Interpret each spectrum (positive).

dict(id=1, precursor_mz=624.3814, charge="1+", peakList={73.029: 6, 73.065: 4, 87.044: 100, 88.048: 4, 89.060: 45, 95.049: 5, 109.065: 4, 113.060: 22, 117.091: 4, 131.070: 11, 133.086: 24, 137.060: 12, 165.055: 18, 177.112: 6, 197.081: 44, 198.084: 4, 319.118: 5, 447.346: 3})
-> Fragments with one fitting formula: 89.060 C4H9O2+, 87.044 C4H7O2+, 73.029 C3H5O2+. Possible markers: 89.060 (polyethylene glycol unit). RT = 2.0 min

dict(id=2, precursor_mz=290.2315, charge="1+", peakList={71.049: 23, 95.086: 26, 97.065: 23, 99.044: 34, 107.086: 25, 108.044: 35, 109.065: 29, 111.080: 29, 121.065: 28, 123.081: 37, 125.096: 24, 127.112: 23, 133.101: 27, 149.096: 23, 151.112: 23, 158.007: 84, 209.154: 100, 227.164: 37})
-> Tentative composition C15H32NO4+. Confidence 0.81. RT = 2.0 min

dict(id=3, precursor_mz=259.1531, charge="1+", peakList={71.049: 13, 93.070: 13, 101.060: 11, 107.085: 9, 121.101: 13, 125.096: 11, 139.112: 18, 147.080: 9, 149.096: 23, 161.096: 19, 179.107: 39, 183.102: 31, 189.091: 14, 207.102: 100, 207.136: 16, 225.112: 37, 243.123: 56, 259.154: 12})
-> Tentative composition C13H23O5+. Another ion of the same compound would help confirm this. Confidence 0.86. RT = 2.1 min

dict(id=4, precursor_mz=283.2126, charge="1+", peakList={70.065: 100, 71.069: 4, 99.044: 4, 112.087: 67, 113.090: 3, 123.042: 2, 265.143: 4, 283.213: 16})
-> Fragments with one fitting formula: 70.065 C4H8N+. Possible markers: 70.065 (proline immonium). Ranked ion formulas (unconfirmed): C14H27N4O2+ (68% of fragment height). RT = 2.1 min

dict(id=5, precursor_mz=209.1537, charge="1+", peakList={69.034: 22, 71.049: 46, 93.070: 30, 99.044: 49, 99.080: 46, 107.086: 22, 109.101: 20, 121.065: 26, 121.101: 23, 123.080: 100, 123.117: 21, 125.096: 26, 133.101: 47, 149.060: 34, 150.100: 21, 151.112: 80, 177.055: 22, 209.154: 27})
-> C13H21O2+; most likely C13H20O2 as [M+H]+. No structure assigned. Confidence 0.79. RT = 2.1 min.
Possible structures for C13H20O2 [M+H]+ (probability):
CC(=O)C=CC12OC1(C)CCCC2(C)C: 0.13
3,5,5-trimethyl-4-(3-oxobutyl)cyclohex-2-en-1-one, CC(=O)CCC1C(C)=CC(=O)CC1(C)C: 0.09
none of these: 0.78

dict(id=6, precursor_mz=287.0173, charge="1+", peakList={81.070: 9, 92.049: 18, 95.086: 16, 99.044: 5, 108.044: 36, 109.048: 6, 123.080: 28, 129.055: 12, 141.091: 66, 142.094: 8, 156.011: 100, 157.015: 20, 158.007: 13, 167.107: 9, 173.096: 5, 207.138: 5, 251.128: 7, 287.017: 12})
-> Fragments with one fitting formula: 81.070 C6H9+. RT = 2.1 min

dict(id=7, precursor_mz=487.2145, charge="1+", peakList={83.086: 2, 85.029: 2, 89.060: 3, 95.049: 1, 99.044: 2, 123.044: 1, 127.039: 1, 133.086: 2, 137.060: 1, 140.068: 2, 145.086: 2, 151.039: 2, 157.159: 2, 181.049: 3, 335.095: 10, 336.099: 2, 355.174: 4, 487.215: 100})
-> Losses from the precursor: C5H8O4 to 355.174. Fragments with one fitting formula: 157.159 C10H21O+, 89.060 C4H9O2+, 83.086 C6H11+. Possible markers: 89.060 (polyethylene glycol unit). RT = 2.1 min

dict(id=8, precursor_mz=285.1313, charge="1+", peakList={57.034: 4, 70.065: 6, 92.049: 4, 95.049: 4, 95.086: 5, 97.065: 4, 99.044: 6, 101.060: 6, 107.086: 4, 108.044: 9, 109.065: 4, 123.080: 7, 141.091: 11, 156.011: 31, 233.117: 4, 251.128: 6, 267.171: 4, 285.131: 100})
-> Fragments with one fitting formula: 95.086 C7H11+, 70.065 C4H8N+, 57.034 C3H5O+. Possible markers: 70.065 (proline immonium). RT = 2.1 min

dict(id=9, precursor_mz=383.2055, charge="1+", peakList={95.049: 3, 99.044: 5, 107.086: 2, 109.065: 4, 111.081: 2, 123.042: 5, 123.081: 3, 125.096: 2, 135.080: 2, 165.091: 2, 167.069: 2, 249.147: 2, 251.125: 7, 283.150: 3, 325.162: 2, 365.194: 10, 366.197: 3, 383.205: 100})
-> Losses from the precursor: H2O to 365.194. Fragments with one fitting formula: 125.096 C8H13O+, 107.086 C8H11+. RT = 2.1 min

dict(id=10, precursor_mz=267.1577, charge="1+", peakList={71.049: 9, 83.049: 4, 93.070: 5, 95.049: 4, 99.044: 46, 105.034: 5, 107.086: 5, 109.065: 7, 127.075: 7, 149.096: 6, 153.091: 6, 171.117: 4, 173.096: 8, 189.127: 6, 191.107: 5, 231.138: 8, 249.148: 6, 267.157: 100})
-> Losses from the precursor: H2O to 249.148. Fragments with one fitting formula: 107.086 C8H11+, 93.070 C7H9+, 71.049 C4H7O+. Ranked ion formulas (unconfirmed): C15H23O4+ (100% of fragment height). RT = 2.1 min

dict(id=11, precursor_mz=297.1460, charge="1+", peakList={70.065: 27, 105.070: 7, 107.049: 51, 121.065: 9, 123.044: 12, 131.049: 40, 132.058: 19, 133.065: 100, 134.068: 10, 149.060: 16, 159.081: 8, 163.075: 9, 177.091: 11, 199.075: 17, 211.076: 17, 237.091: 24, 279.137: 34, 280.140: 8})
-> Fragments with one fitting formula: 105.070 C8H9+, 70.065 C4H8N+. Possible markers: 70.065 (proline immonium). Ranked ion formulas (unconfirmed): C11H25N2O5S+ (93% of fragment height); C14H21N2O5+ (81% of fragment height). RT = 2.1 min

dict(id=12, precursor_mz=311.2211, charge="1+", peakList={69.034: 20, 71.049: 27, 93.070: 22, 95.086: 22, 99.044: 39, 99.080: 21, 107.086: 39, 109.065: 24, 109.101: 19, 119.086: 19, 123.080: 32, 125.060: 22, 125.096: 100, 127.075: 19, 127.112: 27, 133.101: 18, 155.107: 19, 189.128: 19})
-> Fragments with one fitting formula: 107.086 C8H11+, 95.086 C7H11+, 71.049 C4H7O+. RT = 2.1 min

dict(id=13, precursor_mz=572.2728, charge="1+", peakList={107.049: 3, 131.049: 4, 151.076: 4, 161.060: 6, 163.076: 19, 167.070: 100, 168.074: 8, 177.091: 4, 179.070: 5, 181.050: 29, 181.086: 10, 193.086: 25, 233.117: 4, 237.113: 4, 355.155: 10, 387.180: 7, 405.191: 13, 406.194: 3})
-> [M+NH4]+ of C27H38O12; a weak lead is Ssioriside, COc1cc(CC(CO)C(COC2OCC(O)C(O)C2O)Cc2cc(OC)c(O)c(OC)c2)cc(OC)c1O or something close to it. Likely class: Lignan glycosides. Confidence 0.68. RT = 2.2 min.
Possible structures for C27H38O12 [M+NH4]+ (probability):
Ssioriside, COc1cc(CC(CO)C(COC2OCC(O)C(O)C2O)Cc2cc(OC)c(O)c(OC)c2)cc(OC)c1O: 0.68
none of these: 0.32

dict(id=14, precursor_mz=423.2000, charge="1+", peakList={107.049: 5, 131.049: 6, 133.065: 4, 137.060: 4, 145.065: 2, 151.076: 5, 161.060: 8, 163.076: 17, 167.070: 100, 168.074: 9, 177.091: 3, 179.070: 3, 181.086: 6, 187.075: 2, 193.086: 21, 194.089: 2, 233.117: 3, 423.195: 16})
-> Tentatively 5,5'-Dimethoxysecoisolariciresinol, COc1cc(CC(CO)C(CO)Cc2cc(OC)c(O)c(OC)c2)cc(OC)c1O (C22H30O8, [M+H]+). Likely class: Dibenzylbutane lignans. Confidence 0.56. RT = 2.2 min.
Possible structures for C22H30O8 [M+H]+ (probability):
5,5'-Dimethoxysecoisolariciresinol, COc1cc(CC(CO)C(CO)Cc2cc(OC)c(O)c(OC)c2)cc(OC)c1O: 0.56
COc1cc(CC(O)C(O)CC(O)CCc2cc(OC)c(O)c(OC)c2)ccc1O: 0.04
none of these: 0.40

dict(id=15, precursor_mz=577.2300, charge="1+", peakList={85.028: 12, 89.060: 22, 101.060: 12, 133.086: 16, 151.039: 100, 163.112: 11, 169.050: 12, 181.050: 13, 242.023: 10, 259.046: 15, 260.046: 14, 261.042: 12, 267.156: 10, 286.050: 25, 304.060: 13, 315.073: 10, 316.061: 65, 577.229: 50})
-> Composition C29H37O12+; not identified further. This scan alone may not settle the call. Confidence 0.90. RT = 2.2 min

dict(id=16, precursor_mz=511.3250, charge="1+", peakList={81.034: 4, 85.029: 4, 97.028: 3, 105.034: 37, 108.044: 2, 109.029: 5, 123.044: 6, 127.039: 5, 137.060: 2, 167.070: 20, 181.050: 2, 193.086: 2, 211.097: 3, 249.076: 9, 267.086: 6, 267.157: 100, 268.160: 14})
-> Composition C26H48NaO8+; not identified further. This scan alone may not settle the call. Confidence 0.95. RT = 2.2 min

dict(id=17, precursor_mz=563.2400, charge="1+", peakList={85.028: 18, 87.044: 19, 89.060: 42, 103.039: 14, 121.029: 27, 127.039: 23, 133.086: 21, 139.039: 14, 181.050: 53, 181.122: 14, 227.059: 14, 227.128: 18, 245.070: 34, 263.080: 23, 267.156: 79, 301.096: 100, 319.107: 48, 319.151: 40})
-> Fragments with one fitting formula: 89.060 C4H9O2+, 87.044 C4H7O2+, 85.028 C4H5O2+. Possible markers: 89.060 (polyethylene glycol unit). RT = 2.2 min

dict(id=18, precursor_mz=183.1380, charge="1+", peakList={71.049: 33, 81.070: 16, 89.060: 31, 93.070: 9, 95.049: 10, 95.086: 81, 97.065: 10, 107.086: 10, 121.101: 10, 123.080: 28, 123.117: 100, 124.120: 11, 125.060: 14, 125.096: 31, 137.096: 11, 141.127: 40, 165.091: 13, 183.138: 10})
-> Losses from the precursor: C2H2O to 141.127, C2H6O to 137.096, C2H4O2 to 123.117. C11H19O2+; most likely C11H18O2 as [M+H]+. No structure assigned. Confidence 0.81. RT = 2.2 min.
Possible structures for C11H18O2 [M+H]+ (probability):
6-(3-hexenyl)tetrahydro-2H-pyran-2-one, CCC=CCCC1CCCC(=O)O1: 0.11
none of these: 0.89

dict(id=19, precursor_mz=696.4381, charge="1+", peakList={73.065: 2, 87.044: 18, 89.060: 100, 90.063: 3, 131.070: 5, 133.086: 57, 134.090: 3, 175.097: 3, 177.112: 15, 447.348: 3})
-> Likely HO-PEG15-OH, OCCOCCOCCOCCOCCOCCOCCOCCOCCOCCOCCOCCOCCOCCOCCO (C30H62O16, [M+NH4]+). Likely class: Organooxygen compounds. Confidence 0.89. RT = 2.2 min.
Possible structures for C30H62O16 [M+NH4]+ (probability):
HO-PEG15-OH, OCCOCCOCCOCCOCCOCCOCCOCCOCCOCCOCCOCCOCCOCCOCCO: 0.89
none of these: 0.11

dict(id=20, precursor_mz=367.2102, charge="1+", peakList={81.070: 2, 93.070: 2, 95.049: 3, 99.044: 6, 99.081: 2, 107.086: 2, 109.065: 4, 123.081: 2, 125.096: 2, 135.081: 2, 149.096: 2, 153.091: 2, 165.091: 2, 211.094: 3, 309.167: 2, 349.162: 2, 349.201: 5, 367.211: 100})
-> Losses from the precursor: H2O to 349.201. Tentative composition C18H32NaO6+. Confidence 0.77. RT = 2.2 min

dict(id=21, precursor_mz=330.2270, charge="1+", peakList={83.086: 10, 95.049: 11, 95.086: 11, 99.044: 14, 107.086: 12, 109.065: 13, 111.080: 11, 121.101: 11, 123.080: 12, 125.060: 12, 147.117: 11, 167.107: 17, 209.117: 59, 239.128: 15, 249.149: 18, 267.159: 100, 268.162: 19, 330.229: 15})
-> C17H32NO5+; most likely C17H28O5 as [M+NH4]+. No structure assigned. Confidence 0.85. RT = 2.2 min.
Possible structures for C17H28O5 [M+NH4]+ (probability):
Arteether, CCOC1OC2OC3(C)CCC4C(C)CCC(C1C)C24OO3: 0.23
none of these: 0.77

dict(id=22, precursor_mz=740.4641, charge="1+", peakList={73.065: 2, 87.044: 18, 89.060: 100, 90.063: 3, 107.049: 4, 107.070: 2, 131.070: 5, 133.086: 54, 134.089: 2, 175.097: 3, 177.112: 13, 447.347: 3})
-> Likely HO-PEG16-OH, OCCOCCOCCOCCOCCOCCOCCOCCOCCOCCOCCOCCOCCOCCOCCOCCO (C32H66O17, [M+NH4]+). Likely class: Organooxygen compounds. Confidence 0.84. RT = 2.2 min.
Possible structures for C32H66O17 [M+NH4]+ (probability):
HO-PEG16-OH, OCCOCCOCCOCCOCCOCCOCCOCCOCCOCCOCCOCCOCCOCCOCCOCCO: 0.84
none of these: 0.16

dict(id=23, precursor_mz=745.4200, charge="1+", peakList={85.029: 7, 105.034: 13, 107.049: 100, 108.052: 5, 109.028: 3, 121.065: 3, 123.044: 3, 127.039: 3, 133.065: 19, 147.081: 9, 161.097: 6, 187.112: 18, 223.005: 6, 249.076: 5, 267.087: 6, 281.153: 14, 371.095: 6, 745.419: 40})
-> Tentatively HO-PEG16-OH, OCCOCCOCCOCCOCCOCCOCCOCCOCCOCCOCCOCCOCCOCCOCCOCCO (C32H66O17, [M+Na]+). This scan alone may not settle the call. Confidence 0.56. RT = 2.2 min.
Possible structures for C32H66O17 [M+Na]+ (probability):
HO-PEG16-OH, OCCOCCOCCOCCOCCOCCOCCOCCOCCOCCOCCOCCOCCOCCOCCOCCO: 0.56
CCOC(O)COCCOCCOCCOCCOCCOCCOCCOCCOCCOCCOCCOCCOCCOCCO: 0.04
none of these: 0.40

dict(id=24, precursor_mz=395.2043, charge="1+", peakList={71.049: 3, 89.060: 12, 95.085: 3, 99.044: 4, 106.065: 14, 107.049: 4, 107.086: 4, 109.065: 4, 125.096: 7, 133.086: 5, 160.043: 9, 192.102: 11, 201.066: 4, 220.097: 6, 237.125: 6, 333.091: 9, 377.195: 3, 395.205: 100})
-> Losses from the precursor: H2O to 377.195. C19H32NaO7+; most likely C19H32O7 as [M+Na]+. No structure assigned. Another ion of the same compound would help confirm this. Confidence 0.81. RT = 2.2 min

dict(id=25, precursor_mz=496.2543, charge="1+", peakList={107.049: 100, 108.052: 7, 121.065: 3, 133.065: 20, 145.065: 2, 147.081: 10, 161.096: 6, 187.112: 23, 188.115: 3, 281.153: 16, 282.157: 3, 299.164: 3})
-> [M+NH4]+ of C25H34O9; a weak lead is OCC1OC(OC(CCc2ccc(O)cc2)CC(O)CCc2ccc(O)cc2)C(O)C(O)C1O or something close to it. Confidence 0.52. RT = 2.2 min.
Possible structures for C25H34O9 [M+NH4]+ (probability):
OCC1OC(OC(CCc2ccc(O)cc2)CC(O)CCc2ccc(O)cc2)C(O)C(O)C1O: 0.52
OCC1OC(OC(CCc2ccc(O)cc2)C(O)CCCc2ccc(O)cc2)C(O)C(O)C1O: 0.06
none of these: 0.42

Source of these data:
Organism: Homo sapiens
MS platform: Q Exactive
Study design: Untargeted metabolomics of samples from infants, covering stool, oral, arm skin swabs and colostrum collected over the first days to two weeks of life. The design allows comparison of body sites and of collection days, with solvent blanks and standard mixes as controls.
Sample: method: C18 reverse phase, positive ESI, Q Exactive; material: oral cavity swab; extract: ethanol-water (9:1); time: day 2
Keywords: SEED, untargeted metabolomics, fecal
